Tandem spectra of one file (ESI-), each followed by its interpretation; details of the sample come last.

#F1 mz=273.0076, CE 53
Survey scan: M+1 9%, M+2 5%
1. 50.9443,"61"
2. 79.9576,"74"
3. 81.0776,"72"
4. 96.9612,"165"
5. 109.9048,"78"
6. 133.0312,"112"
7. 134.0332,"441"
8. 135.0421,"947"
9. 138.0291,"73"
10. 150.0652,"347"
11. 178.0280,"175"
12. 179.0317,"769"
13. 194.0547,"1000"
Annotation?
Ion formula probably C10H9O7S-. Some main peaks are unassigned, so the spectrum may be mixed. Retention time: 2.8 min.

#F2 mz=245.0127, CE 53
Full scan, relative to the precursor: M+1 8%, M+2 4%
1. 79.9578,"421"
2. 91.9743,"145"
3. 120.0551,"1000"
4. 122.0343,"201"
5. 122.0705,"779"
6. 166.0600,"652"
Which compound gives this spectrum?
Ion formula probably C9H9O6S-. Some main peaks are unassigned, so the spectrum may be mixed. Retention time: 3.2 min.

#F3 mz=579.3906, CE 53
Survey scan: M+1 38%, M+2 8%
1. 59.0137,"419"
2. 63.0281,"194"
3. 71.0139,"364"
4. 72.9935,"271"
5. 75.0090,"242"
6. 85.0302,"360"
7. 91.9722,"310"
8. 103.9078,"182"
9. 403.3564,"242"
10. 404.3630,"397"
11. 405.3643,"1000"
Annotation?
The ion is C33H55O8-. This scan alone may not settle the call. Retention time: 2.7 min.

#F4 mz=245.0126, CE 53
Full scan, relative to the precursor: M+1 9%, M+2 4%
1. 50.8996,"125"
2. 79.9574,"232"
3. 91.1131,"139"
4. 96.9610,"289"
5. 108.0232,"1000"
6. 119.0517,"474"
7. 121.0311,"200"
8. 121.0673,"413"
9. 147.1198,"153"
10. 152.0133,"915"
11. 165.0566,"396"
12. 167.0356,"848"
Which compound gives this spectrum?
C9H9O6S-; most likely C9H10O6S as [M-H]-. No structure assigned. Retention time: 3.3 min.

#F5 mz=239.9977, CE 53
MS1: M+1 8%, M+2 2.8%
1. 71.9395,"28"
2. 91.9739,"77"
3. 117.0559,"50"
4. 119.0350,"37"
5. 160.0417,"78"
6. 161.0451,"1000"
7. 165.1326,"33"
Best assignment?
The ion is C9H6NO5S-. This scan alone may not settle the call. Some main peaks are unassigned, so the spectrum may be mixed. Retention time: 3.0 min.

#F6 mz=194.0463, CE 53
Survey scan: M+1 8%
1. 57.9709,"329"
2. 79.9576,"548"
3. 93.0356,"812" "C6H5O- from *c1ccc(O)cc1"
4. 107.9173,"386"
5. 150.0571,"1000" "C8H8NO2- loss of CO2"
6. 194.0470,"612" "C9H8NO4- (precursor)"
Identity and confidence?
Likely 4-Hydroxyhippuric acid, O=C(O)CNC(=O)c1ccc(O)cc1 (C9H9NO4, [M-H]-). This scan alone may not settle the call. (p = 0.76). Retention time: 3.4 min.
Possible structures for C9H9NO4 [M-H]- (probability): 4-Hydroxyhippuric acid, O=C(O)CNC(=O)c1ccc(O)cc1, p=0.76 | not listed, p=0.24

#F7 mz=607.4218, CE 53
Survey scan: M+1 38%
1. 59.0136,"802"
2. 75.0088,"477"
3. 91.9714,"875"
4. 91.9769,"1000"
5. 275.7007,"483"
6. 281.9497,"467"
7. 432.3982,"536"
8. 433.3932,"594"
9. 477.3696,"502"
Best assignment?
Ion formula probably C35H59O8-. This scan alone may not settle the call. Retention time: 2.6 min.

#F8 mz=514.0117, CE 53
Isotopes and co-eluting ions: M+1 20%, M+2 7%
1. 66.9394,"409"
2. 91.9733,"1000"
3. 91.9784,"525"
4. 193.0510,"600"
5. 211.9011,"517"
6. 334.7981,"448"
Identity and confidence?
Reads as inorganic or metal-containing ion. (p = 0.65). Retention time: 3.0 min.

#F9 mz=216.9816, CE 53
1. 65.0398,"24"
2. 91.9752,"41"
3. 93.0355,"1000" "C6H5O- loss of CO5S"
4. 96.9610,"29"
5. 99.1155,"21"
6. 99.9620,"21"
7. 109.9088,"20"
8. 115.0223,"261"
9. 137.0256,"295" "C7H5O3- loss of SO3"
10. 156.1055,"25"
11. 192.0491,"27"
12. 216.9831,"54" "C7H5O6S- (precursor)"
Which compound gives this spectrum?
Ion formula probably C7H5O6S-. Class: Organic sulfuric acids and derivatives. (p = 0.82) The spectrum may be mixed. Retention time: 3.3 min.

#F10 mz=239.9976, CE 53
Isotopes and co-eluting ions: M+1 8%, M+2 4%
1. 50.0433,"50"
2. 79.9577,"463"
3. 80.9655,"79" "HO3S- loss of C9H5NO2"
4. 91.9744,"76"
5. 119.0518,"92"
6. 134.0628,"63"
7. 146.0257,"93"
8. 147.0338,"791" "C8H5NO2-•"
9. 152.9583,"61"
10. 160.0410,"75" "C9H6NO2- loss of SO3"
11. 162.0574,"1000"
12. 163.1524,"53"
13. 189.1389,"62"
14. 225.9373,"59"
15. 236.7328,"62"
Which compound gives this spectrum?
C9H6NO5S-; most likely C9H7NO5S as [M-H]-. No structure assigned. This scan alone may not settle the call. (p = 0.87). Retention time: 3.2 min.

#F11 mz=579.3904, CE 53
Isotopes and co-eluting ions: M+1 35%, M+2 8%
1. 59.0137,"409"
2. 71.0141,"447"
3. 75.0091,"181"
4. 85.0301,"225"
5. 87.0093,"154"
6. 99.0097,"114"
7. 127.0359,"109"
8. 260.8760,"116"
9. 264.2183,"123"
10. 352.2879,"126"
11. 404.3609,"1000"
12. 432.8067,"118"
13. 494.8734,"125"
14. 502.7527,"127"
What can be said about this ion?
The ion is C33H55O8-. This scan alone may not settle the call. Some main peaks are unassigned, so the spectrum may be mixed. Retention time: 2.6 min.

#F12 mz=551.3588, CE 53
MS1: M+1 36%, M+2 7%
1. 59.0137,"242" "C2H3O2-"
2. 71.0139,"154" "C3H3O2-"
3. 72.9930,"106" "C2HO3-"
4. 75.0089,"142" "C2H3O3-"
5. 85.0299,"188" "C4H5O2-"
6. 375.3282,"672" "C25H43O2- loss of C6H8O6"
7. 465.0108,"100"
8. 477.7170,"113"
9. 551.3610,"1000" "C31H51O8- (precursor)"
Which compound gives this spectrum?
[M-H]- of C31H52O8; a weak lead is CCCCCCCCCCCCCCCCCCCc1cc(O)cc(OC2OC(C(=O)O)C(O)C(O)C2O)c1 or something close to it. (p = 0.65). Retention time: 2.7 min.
Possible structures for C31H52O8 [M-H]- (probability): CCCCCCCCCCCCCCCCCCCc1cc(O)cc(OC2OC(C(=O)O)C(O)C(O)C2O)c1, p=0.65 | not listed, p=0.35

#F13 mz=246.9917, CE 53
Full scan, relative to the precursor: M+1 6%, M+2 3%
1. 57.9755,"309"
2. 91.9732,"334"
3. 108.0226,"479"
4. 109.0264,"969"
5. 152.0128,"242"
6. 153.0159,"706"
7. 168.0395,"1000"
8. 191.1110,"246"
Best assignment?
C8H7O7S-; most likely C8H8O7S as [M-H]-. No structure assigned. Some main peaks are unassigned, so the spectrum may be mixed. Retention time: 3.4 min.

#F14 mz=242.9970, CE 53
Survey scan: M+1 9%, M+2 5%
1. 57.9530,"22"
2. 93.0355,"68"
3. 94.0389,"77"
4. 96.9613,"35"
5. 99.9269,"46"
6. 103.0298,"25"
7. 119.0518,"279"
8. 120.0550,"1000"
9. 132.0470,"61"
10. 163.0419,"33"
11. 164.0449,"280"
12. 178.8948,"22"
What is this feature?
The ion is C9H7O6S-. This scan alone may not settle the call. Some main peaks are unassigned, so the spectrum may be mixed. Retention time: 2.9 min.

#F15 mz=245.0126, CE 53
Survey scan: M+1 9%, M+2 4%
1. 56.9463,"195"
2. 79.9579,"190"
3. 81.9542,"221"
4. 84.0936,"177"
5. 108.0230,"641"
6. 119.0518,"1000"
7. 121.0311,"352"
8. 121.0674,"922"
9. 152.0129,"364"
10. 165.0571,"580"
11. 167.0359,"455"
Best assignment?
Ion formula probably C9H9O6S-. This scan alone may not settle the call. Retention time: 3.2 min.

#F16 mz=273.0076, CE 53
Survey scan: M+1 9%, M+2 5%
1. 59.0887,"78"
2. 133.0308,"336" "C8H5O2- loss of C2H4O5S"
3. 134.0390,"704"
4. 137.0254,"155" "C7H5O3- loss of C3H4O4S"
5. 149.0620,"284" "C9H9O2- loss of CO5S"
6. 178.0281,"702" "C9H6O4-•"
7. 180.0332,"115"
8. 193.0514,"1000" "C10H9O4- loss of SO3"
9. 195.0574,"223"
Annotation?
Tentatively ferulic acid 4-sulfate, COc1cc(C=CC(=O)O)ccc1OS(=O)(=O)O (C10H10O7S, [M-H]-). (p = 0.55). Retention time: 2.8 min.
Possible structures for C10H10O7S [M-H]- (probability): ferulic acid 4-sulfate, COc1cc(C=CC(=O)O)ccc1OS(=O)(=O)O, p=0.55 | Isoferulic acid 3-sulfate, COc1ccc(C=CC(=O)O)cc1OS(=O)(=O)O, p=0.09 | not listed, p=0.36

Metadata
Sample origin: Rattus norvegicus
Mass spectrometer: Thermo Q Exactive Orbitrap
Sample: health: control (group housed); time: 3 weeks treatment; material: serum; treatment: vehicle (saline); group: Control; chromatography: HILIC; SeQuant ZIC-HILIC (150 x 2.1mm,5um)
Data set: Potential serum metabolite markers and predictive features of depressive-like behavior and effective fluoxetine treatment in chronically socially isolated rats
